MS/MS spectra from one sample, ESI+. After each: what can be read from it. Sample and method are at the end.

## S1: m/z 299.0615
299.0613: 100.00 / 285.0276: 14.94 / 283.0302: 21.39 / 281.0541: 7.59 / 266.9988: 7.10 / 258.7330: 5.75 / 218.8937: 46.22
Ion formula probably C12H16N2O3PS+. This scan alone may not settle the call. RT = 8.8 min

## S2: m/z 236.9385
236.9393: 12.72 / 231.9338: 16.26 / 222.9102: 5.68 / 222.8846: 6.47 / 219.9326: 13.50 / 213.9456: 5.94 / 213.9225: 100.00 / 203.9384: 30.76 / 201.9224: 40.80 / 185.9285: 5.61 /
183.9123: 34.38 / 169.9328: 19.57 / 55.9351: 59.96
Reads as inorganic or metal-containing ion. (p = 0.80). RT = 8.8 min

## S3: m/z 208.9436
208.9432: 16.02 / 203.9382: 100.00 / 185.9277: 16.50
Reads as inorganic or metal-containing ion. (p = 0.80). RT = 8.8 min

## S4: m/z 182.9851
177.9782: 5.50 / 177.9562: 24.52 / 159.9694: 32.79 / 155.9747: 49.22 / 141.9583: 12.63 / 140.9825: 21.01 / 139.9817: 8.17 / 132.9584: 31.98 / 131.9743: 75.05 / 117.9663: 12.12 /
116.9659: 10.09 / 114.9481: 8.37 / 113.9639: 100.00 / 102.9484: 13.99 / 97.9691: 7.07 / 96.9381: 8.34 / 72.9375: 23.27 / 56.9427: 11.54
Reads as inorganic or metal-containing ion. (p = 0.80). RT = 8.8 min

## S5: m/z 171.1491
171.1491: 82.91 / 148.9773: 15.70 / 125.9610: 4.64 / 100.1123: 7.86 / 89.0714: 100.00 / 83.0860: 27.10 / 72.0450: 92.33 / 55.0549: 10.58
Likely formula C9H18N2O ([M+H]+, ion C9H19N2O+). (p = 0.90). RT = 8.8 min.
Peaks: 171.1491 C9H19N2O+ (precursor) | 100.1123 C6H14N+ (loss of C3H5NO) | 89.0714 C3H9N2O+ (loss of C6H10) | 83.0860 C6H11+ (loss of C3H8N2O) | 72.0450 C3H6NO+ (loss of C6H13N) | 55.0549 C4H7+
Structure candidates for C9H18N2O [M+H]+, most likely first: 3-Cyclohexyl-1,1-dimethylurea, CN(C)C(=O)NC1CCCCC1 (0.28) | not listed (0.72)

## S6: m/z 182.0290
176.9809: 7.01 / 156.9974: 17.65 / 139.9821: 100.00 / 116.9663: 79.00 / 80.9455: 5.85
Reads as inorganic or metal-containing ion. (p = 0.80). RT = 8.8 min

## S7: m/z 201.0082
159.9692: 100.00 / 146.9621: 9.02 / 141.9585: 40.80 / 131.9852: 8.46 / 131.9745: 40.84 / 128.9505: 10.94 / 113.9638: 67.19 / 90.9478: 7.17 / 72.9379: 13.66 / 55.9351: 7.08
Reads as inorganic or metal-containing ion. (p = 0.80). RT = 8.8 min

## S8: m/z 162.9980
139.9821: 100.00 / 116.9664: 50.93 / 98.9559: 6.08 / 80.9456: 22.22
Reads as inorganic or metal-containing ion. (p = 0.80). RT = 8.8 min

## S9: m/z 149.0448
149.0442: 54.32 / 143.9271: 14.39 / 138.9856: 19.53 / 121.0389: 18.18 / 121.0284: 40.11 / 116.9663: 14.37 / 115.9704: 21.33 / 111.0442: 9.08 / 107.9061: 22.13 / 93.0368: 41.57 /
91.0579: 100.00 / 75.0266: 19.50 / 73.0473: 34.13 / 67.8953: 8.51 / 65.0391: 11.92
Small ions: 111.0442 C6H7O2+. RT = 8.8 min

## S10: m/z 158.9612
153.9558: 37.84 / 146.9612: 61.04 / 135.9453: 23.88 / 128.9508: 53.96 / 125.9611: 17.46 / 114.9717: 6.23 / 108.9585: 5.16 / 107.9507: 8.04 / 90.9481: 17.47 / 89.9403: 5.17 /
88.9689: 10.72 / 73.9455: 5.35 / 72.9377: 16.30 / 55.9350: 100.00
Reads as inorganic or metal-containing ion. (p = 0.80). RT = 8.8 min

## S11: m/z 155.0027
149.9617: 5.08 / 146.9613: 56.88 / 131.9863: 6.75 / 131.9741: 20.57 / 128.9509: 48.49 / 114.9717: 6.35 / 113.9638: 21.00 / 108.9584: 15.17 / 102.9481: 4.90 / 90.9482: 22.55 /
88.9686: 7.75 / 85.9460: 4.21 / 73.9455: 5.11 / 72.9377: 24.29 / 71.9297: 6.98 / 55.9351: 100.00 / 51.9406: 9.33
Reads as inorganic or metal-containing ion. (p = 0.80). RT = 8.8 min

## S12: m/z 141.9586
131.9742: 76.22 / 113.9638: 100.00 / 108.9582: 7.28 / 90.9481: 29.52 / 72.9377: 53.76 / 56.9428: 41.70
Reads as inorganic or metal-containing ion. (p = 0.80). RT = 8.8 min

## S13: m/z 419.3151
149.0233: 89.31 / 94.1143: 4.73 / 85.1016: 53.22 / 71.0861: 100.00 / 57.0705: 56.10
Likely formula C26H42O4 ([M+H]+, ion C26H43O4+). Likely class: Benzene and substituted derivatives. (p = 0.98). RT = 8.8 min.
Peaks: 149.0233 C8H5O3+ | 85.1016 C6H13+ | 71.0861 C5H11+ | 57.0705 C4H9+
Structure candidates for C26H42O4 [M+H]+, most likely first: Diisononyl phthalate, CC(C)CCCCCCOC(=O)c1ccccc1C(=O)OCCCCCCC(C)C (0.30) | Bis(3,5,5-trimethylhexyl) phthalate, CC(CCOC(=O)c1ccccc1C(=O)OCCC(C)CC(C)(C)C)CC(C)(C)C (0.05) | bis(2,4-dimethylheptyl) benzene-1,2-dicarboxylate, CCCC(C)CC(C)COC(=O)c1ccccc1C(=O)OCC(C)CC(C)CCC (0.03) | not listed (0.62)

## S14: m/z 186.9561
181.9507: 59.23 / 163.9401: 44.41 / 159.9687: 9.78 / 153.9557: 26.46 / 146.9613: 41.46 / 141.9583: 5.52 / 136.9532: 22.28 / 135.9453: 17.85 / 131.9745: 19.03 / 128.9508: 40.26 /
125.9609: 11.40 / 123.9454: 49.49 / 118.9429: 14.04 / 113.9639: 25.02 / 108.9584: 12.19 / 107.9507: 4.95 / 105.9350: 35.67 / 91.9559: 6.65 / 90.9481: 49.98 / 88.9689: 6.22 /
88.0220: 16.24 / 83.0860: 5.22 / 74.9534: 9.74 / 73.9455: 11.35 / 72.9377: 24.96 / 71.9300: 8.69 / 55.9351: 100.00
Reads as inorganic or metal-containing ion. (p = 0.80). RT = 8.8 min

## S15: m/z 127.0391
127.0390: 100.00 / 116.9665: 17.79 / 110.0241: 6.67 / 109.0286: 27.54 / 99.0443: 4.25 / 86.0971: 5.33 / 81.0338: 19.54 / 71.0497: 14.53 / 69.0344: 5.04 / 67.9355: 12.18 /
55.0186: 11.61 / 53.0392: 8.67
Mass differences fit H2O to 109.0286, CO to 99.0443, CH2O2 to 81.0338, C2H2O3 to 53.0392. Small ions: 109.0286 C6H5O2+, 99.0443 C5H7O2+, 81.0338 C5H5O+, 71.0497 C4H7O+. RT = 8.8 min

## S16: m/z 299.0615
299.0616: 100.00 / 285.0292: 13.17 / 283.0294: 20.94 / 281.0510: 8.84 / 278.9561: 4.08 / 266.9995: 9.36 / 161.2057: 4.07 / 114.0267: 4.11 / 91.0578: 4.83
Reads as metal adduct ion. (p = 0.52). RT = 8.8 min

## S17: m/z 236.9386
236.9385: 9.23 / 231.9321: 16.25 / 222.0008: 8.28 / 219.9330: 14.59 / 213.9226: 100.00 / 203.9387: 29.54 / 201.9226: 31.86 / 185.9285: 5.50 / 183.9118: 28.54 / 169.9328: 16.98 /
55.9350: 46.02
Reads as inorganic or metal-containing ion. (p = 0.80). RT = 8.8 min

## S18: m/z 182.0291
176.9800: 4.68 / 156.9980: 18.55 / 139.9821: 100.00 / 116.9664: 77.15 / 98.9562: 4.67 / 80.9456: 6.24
Reads as inorganic or metal-containing ion. (p = 0.80). RT = 8.9 min

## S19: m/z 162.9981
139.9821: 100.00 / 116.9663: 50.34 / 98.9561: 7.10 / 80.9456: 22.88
Reads as inorganic or metal-containing ion. (p = 0.80). RT = 8.9 min

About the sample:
Listed for the study as a whole: Botrytis cinerea, Bacillus subtilis
MS platform: Q Exactive HF
Method: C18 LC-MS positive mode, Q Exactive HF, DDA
Data set: Botrytis-Bacillus - Interaction
Keywords: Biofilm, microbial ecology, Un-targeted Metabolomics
